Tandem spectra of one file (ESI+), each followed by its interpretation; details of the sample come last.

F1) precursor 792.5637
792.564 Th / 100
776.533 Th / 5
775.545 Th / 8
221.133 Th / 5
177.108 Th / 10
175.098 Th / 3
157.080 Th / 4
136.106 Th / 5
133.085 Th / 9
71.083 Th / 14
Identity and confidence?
Tentative composition C38H82NO15+. This scan alone may not settle the call. tR 2.3 min.

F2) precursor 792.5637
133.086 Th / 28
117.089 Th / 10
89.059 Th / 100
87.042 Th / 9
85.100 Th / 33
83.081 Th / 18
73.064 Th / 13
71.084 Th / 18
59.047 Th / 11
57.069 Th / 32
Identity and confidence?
Tentatively CCCCCCCCCCOCCOCCOCCOCCOCCOCCOCCOCCOCCOCCOCCOCCOCCOCCO or a related isomer (C38H78O15, [M+NH4]+). Class: Organooxygen compounds. (p = 0.68). tR 2.3 min.
Fragment ions: 133.086 = C6H13O3+; 117.089 = C6H13O2+; 89.059 = C4H9O2+; 87.042 = C4H7O2+; 85.100 = C6H13+; 73.064 = C4H9O+; 71.084 = C5H11+; 57.069 = C4H9+
Structure candidates for C38H78O15 [M+NH4]+, most likely first: 68% CCCCCCCCCCOCCOCCOCCOCCOCCOCCOCCOCCOCCOCCOCCOCCOCCOCCO; 32% not listed

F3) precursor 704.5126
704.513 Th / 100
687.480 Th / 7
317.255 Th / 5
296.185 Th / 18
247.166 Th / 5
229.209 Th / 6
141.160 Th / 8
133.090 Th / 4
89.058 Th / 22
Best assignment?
Tentative composition C38H75NO8P+. This scan alone may not settle the call. tR 2.3 min.

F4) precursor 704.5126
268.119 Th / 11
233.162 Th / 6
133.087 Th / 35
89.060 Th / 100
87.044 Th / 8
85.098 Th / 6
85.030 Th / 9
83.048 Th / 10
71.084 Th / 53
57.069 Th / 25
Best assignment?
Tentatively CCCCCCCCCCOCCOCCOCCOCCOCCOCCOCCOCCOCCOCCOCCOCCO or a related isomer (C34H70O13, [M+NH4]+). Class: Organooxygen compounds. (p = 0.54). tR 2.3 min.
Fragment ions: 268.119 = C13H18NO5+; 133.087 = C6H13O3+; 89.060 = C4H9O2+; 87.044 = C4H7O2+; 83.048 = C5H7O+; 71.084 = C5H11+; 57.069 = C4H9+
Structure candidates for C34H70O13 [M+NH4]+, most likely first: 54% CCCCCCCCCCOCCOCCOCCOCCOCCOCCOCCOCCOCCOCCOCCOCCO; 46% not listed

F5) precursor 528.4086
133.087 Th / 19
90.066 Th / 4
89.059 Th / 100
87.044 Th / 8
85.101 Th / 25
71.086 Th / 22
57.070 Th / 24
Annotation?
[M+NH4]+ of C26H54O9; probably CCCCCCCCCCOCCOCCOCCOCCOCCOCCOCCOCCO or a near isomer. (p = 0.70). tR 2.4 min.
Fragment ions: 133.087 = C6H13O3+; 89.059 = C4H9O2+; 87.044 = C4H7O2+; 85.101 = C6H13+; 71.086 = C5H11+; 57.070 = C4H9+
Structure candidates for C26H54O9 [M+NH4]+, most likely first: 70% CCCCCCCCCCOCCOCCOCCOCCOCCOCCOCCOCCO; 30% not listed

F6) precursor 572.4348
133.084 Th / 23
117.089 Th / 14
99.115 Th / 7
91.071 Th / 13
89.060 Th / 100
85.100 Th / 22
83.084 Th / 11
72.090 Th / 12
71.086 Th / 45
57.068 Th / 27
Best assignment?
Tentatively CCCCCCCCCCOCCOCCOCCOCCOCCOCCOCCOCCOCCO or a related isomer (C28H58O10, [M+NH4]+). Class: Organooxygen compounds. (p = 0.51). tR 2.4 min.
Fragment ions: 133.084 = C6H13O3+; 117.089 = C6H13O2+; 89.060 = C4H9O2+; 85.100 = C6H13+; 71.086 = C5H11+; 57.068 = C4H9+
Structure candidates for C28H58O10 [M+NH4]+, most likely first: 51% CCCCCCCCCCOCCOCCOCCOCCOCCOCCOCCOCCOCCO; 4% CC(C)CCCCCCCOCCOCCOCCOCCOCCOCCOCCOCCOCCO; 45% not listed

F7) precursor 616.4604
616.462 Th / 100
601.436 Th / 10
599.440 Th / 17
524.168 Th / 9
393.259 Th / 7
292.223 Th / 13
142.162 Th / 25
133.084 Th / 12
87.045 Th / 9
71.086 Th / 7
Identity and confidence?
Ion formula C30H66NO11+; adduct and structure open. This scan alone may not settle the call. tR 2.4 min.

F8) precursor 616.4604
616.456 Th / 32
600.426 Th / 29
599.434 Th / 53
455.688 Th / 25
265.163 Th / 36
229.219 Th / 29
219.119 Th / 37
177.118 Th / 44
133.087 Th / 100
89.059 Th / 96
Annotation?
Tentative composition C30H66NO11+. (p = 0.65). tR 2.4 min.
Fragment ions: 616.456 = precursor; 600.426 = C29H62NO11+ (loss of CH4); 599.434 = C30H63O11+ (loss of NH3); 265.163 = C12H25O6+; 89.059 = C4H9O2+

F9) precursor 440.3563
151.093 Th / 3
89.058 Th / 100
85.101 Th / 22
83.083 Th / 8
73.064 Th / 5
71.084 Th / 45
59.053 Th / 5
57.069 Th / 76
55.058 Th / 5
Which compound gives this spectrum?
Tentatively CCCCCCCCCCOCCOCCOCCOCCOCCOCCO or a related isomer (C22H46O7, [M+NH4]+). Class: Organooxygen compounds. (p = 0.53). tR 2.4 min.
Fragment ions: 89.058 = C4H9O2+; 85.101 = C6H13+; 73.064 = C4H9O+; 71.084 = C5H11+; 57.069 = C4H9+
Structure candidates for C22H46O7 [M+NH4]+, most likely first: 53% CCCCCCCCCCOCCOCCOCCOCCOCCOCCO; 5% CC(C)CCCCCCCOCCOCCOCCOCCOCCOCCO; 42% not listed

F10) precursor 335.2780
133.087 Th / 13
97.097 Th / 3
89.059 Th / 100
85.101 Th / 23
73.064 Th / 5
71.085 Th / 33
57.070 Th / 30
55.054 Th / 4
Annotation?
Tentatively 2-[2-[2-(2-decoxyethoxy)ethoxy]ethoxy]ethanol, CCCCCCCCCCOCCOCCOCCOCCO or a related isomer (C18H38O5, [M+H]+). Class: Organooxygen compounds. (p = 0.69). tR 2.4 min.
Fragment ions: 85.101 = C6H13+; 73.064 = C4H9O+; 71.085 = C5H11+; 57.070 = C4H9+
Structure candidates for C18H38O5 [M+H]+, most likely first: 69% 2-[2-[2-(2-decoxyethoxy)ethoxy]ethoxy]ethanol, CCCCCCCCCCOCCOCCOCCOCCO; 31% not listed

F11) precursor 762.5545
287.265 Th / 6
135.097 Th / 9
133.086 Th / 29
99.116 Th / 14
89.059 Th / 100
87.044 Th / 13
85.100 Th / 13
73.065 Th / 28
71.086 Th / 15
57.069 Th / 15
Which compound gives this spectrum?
Ion C37H80NO14+, likely [M+NH4]+ of C37H76O14; structure open. Class: Organooxygen compounds. (p = 0.85). tR 2.4 min.
Fragment ions: 133.086 = C6H13O3+; 99.116 = C7H15+; 89.059 = C4H9O2+; 87.044 = C4H7O2+; 85.100 = C6H13+; 73.065 = C4H9O+; 71.086 = C5H11+; 57.069 = C4H9+
Structure candidates for C37H76O14 [M+NH4]+, most likely first: 46% CCCCCCCCCCCOCCOCCOCCOCCOCCOCCOCCOCCOCCOCCOCCOCCOCCO; 54% not listed

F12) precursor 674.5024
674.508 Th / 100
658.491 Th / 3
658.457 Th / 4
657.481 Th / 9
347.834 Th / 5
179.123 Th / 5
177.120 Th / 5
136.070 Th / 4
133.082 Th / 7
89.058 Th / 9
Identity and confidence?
Ion formula C33H72NO12+; adduct and structure open. This scan alone may not settle the call. tR 2.4 min.

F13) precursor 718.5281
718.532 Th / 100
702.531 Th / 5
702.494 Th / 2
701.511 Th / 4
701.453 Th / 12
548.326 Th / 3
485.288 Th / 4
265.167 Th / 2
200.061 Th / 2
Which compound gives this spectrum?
Tentative composition C35H76NO13+. This scan alone may not settle the call. tR 2.4 min.

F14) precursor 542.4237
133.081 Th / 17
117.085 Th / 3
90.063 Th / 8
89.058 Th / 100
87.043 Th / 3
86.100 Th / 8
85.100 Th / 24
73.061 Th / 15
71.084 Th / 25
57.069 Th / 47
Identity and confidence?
Tentatively CCCCCCCCCCCOCCOCCOCCOCCOCCOCCOCCOCCO or a related isomer (C27H56O9, [M+NH4]+). (p = 0.58). tR 2.5 min.
Fragment ions: 89.058 = C4H9O2+; 85.100 = C6H13+; 71.084 = C5H11+; 57.069 = C4H9+
Structure candidates for C27H56O9 [M+NH4]+, most likely first: 58% CCCCCCCCCCCOCCOCCOCCOCCOCCOCCOCCOCCO; 42% not listed

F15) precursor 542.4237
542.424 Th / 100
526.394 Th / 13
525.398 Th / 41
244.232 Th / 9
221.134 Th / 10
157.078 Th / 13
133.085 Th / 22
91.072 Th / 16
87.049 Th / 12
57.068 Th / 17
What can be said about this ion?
Tentative composition C27H60NO9+. tR 2.5 min.

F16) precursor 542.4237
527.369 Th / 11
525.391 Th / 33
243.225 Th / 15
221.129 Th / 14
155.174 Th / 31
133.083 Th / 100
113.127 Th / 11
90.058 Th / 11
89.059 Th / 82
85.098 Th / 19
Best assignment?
Ion C27H60NO9+, likely [M+NH4]+ of C27H56O9; structure open. Some main peaks are unassigned, so the spectrum may be mixed. tR 2.5 min.

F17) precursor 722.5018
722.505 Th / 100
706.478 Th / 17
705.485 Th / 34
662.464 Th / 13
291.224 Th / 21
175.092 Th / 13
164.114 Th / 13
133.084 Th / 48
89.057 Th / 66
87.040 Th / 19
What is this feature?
Ion formula C37H72NO12+; adduct and structure open. This scan alone may not settle the call. tR 2.5 min.

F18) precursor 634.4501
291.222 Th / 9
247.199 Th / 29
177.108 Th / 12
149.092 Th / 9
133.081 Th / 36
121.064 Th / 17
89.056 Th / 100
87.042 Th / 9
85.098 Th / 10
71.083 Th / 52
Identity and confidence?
[M+NH4]+ of C33H60O10; best candidate, uncertain: Nonoxynol-9, CCCCCCCCCc1ccc(OCCOCCOCCOCCOCCOCCOCCOCCOCCO)cc1. Some main peaks are unassigned, so the spectrum may be mixed. tR 2.5 min.

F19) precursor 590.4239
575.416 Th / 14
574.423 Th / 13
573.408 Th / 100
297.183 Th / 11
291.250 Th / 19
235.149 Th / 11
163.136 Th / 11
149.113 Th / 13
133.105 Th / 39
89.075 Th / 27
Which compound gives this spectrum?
Tentative composition C31H60NO9+. This scan alone may not settle the call. tR 2.6 min.

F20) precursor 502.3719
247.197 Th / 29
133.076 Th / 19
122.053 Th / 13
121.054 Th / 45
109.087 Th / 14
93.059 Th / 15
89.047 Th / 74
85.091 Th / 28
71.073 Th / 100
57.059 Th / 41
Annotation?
Tentative composition C27H52NO7+. This scan alone may not settle the call. tR 2.6 min.

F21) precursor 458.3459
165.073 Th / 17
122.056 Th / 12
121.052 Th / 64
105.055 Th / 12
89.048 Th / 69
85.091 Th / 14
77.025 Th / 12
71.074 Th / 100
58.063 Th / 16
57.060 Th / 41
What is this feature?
Tentative composition C25H48NO6+. This ion alone may not settle the call. (p = 0.64). tR 2.6 min.
Fragment ions: 105.055 = C4H9O3+

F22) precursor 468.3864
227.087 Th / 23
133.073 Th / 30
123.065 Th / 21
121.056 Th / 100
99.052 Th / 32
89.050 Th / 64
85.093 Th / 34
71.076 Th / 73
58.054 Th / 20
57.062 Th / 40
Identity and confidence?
Tentative composition C31H50NO2+. This scan alone may not settle the call. Some main peaks are unassigned, so the spectrum may be mixed. tR 2.6 min.

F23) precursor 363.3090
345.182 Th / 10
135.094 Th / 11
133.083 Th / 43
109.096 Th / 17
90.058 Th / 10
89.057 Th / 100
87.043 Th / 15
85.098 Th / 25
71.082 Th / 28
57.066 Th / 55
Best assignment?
Ion formula C20H43O5+; adduct and structure open. This scan alone may not settle the call. Some main peaks are unassigned, so the spectrum may be mixed. tR 2.7 min.

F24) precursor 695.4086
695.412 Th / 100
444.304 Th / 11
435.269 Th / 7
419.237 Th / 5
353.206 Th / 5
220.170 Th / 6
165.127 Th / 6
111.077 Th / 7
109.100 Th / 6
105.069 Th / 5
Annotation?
Not annotated. tR 2.7 min.

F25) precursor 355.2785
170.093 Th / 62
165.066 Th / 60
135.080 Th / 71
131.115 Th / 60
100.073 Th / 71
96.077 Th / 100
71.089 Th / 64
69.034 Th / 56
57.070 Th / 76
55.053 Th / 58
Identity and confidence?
Likely siloxane background ion. This scan alone may not settle the call. (p = 0.93). tR 2.7 min.

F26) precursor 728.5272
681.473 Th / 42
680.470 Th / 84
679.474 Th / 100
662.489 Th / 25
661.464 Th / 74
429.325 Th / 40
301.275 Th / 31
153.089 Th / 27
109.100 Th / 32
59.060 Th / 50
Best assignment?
Small ions: 59.060 C2H7N2+. tR 2.7 min.

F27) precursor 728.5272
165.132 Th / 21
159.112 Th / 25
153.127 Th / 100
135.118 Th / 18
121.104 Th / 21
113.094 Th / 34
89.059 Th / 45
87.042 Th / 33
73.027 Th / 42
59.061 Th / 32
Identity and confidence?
Small ions: 135.118 C10H15+, 89.059 C4H9O2+, 87.042 C4H7O2+, 73.027 C3H5O2+, 59.061 C2H7N2+. tR 2.7 min.

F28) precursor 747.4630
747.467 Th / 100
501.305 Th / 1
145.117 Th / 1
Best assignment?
Ion formula C40H68NaO11+; adduct and structure open. This scan alone may not settle the call. tR 2.8 min.

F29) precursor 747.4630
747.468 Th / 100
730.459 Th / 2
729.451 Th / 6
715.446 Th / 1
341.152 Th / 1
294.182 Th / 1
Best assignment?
Ion C40H68NaO11+, likely [M+Na]+ of C40H68O11; structure open. This scan alone may not settle the call. (p = 0.72). tR 2.8 min.
Fragment ions: 747.468 = precursor; 729.451 = C40H66NaO10+ (loss of H2O)
Structure candidates for C40H68O11 [M+Na]+, most likely first: 34% Nigericin, COC1CC(CC2CCC(C)C(C(C)C(=O)O)O2)OC2(OC(C)(C3CCC(C)(C4OC(C5OC(O)(CO)C(C)CC5C)CC4C)O3)CC2C)C1C; 11% Abierixin, COC1CC(CC(O)CCC(C)C=C(C)C(=O)O)OC2(OC(C)(C3CCC(C)(C4OC(C5OC(O)(CO)C(C)CC5C)CC4C)O3)CC2C)C1C; 55% not listed

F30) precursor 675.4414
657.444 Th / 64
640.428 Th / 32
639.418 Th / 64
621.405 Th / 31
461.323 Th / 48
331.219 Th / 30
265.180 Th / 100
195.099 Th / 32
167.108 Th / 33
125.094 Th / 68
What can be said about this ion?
Mass differences fit 2 H2O to 639.418. tR 2.8 min.

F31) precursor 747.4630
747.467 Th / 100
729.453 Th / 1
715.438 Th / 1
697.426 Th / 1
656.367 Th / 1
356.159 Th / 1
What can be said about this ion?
Ion formula C40H68NaO11+; adduct and structure open. This scan alone may not settle the call. (p = 0.94). tR 2.8 min.
Fragment ions: 747.467 = precursor; 729.453 = C40H66NaO10+ (loss of H2O); 715.438 = C39H64NaO10+ (loss of CH4O)

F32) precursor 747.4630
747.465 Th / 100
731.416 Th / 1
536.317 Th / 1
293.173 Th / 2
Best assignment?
Tentative composition C40H68NaO11+. (p = 0.54). tR 2.8 min.
Structure candidates for C40H68O11 [M+Na]+, most likely first: 12% COC1CC(CC2CCC(C)C(C(C)C(=O)O)O2)OC2(OC(C)(C(O)=CCC(C)C(O)=C(C)CCC3OC(O)(CO)C(C)CC3C)CC2C)C1C; 88% not listed

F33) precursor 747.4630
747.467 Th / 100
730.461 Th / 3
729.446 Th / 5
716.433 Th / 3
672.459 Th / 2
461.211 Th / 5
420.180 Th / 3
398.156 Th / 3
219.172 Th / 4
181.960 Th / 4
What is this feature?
[M+Na]+ of C40H68O11; probably Nigericin, COC1CC(CC2CCC(C)C(C(C)C(=O)O)O2)OC2(OC(C)(C3CCC(C)(C4OC(C5OC(O)(CO)C(C)CC5C)CC4C)O3)CC2C)C1C or a near isomer. This scan alone may not settle the call. (p = 0.80). tR 2.8 min.
Fragment ions: 747.467 = precursor; 729.446 = C40H66NaO10+ (loss of H2O); 461.211 = C23H34NaO8+
Structure candidates for C40H68O11 [M+Na]+, most likely first: 37% Nigericin, COC1CC(CC2CCC(C)C(C(C)C(=O)O)O2)OC2(OC(C)(C3CCC(C)(C4OC(C5OC(O)(CO)C(C)CC5C)CC4C)O3)CC2C)C1C; 5% COC1CC(CC(O)CCC(C)=CC(C)C(=O)O)OC2(OC(C)(C3CCC(C)(C4OC(C5OC(O)(CO)C(C)CC5C)CC4C)O3)CC2C)C1C; 3% COC1CC(CC2CCC(C)C(C(C)C(=O)O)O2)OC2(OC(C)(C(O)=CCC(C)C(O)=C(C)CCC3OC(O)(CO)C(C)CC3C)CC2C)C1C; 55% not listed

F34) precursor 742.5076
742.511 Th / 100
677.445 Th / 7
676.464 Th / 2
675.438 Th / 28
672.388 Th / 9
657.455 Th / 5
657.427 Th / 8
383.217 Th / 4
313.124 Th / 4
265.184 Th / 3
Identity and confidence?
[M+NH4]+ of C40H68O11; best candidate, uncertain: Nigericin, COC1CC(CC2CCC(C)C(C(C)C(=O)O)O2)OC2(OC(C)(C3CCC(C)(C4OC(C5OC(O)(CO)C(C)CC5C)CC4C)O3)CC2C)C1C. This scan alone may not settle the call. (p = 0.51). tR 2.8 min.
Fragment ions: 742.511 = precursor; 676.464 = C35H66NO11+ (loss of C5H6); 675.438 = C39H63O9+ (loss of CH9NO2); 657.455 = C36H65O10+ (loss of C4H7NO); 383.217 = C24H31O4+
Structure candidates for C40H68O11 [M+NH4]+, most likely first: 51% Nigericin, COC1CC(CC2CCC(C)C(C(C)C(=O)O)O2)OC2(OC(C)(C3CCC(C)(C4OC(C5OC(O)(CO)C(C)CC5C)CC4C)O3)CC2C)C1C; 16% Abierixin, COC1CC(CC(O)CCC(C)C=C(C)C(=O)O)OC2(OC(C)(C3CCC(C)(C4OC(C5OC(O)(CO)C(C)CC5C)CC4C)O3)CC2C)C1C; 33% not listed

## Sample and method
Sample origin: Antarctic bacteria
Mass spectrometer: Agilent QTOF
Study: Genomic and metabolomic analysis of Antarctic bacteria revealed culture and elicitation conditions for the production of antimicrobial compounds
Keywords: Metabolome, Antarctic, Bacteria
Repository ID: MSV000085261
